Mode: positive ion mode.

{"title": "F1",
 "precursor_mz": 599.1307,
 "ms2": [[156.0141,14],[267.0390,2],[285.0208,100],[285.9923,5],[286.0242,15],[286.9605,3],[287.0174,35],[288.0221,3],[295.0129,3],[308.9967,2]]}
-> Tentative formulas, best first: C22H28N2NaO16+, score 0.17. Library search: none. It comes off at 163 s.

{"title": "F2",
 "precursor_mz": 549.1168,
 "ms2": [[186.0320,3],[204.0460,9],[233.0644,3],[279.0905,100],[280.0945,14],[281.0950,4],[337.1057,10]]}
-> Tentative formulas, best first: C24H25N2O11S+, score 0.08. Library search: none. It comes off at 147 s.

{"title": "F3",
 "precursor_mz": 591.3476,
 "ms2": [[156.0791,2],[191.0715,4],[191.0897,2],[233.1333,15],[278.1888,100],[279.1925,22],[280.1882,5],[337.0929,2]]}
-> Tentative formulas, best first: C28H51N2O11+, score 0.09. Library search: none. It comes off at 245 s.

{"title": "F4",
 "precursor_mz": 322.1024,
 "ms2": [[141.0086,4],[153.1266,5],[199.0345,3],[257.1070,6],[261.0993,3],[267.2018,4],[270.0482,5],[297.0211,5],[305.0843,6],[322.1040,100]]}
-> Composition C17H17NNaO4+; not identified further. Another ion of the same compound would help confirm this. It comes off at 275 s.

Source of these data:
MS platform: maXis
Method: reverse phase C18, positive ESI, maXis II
Run type: pooled QC
Data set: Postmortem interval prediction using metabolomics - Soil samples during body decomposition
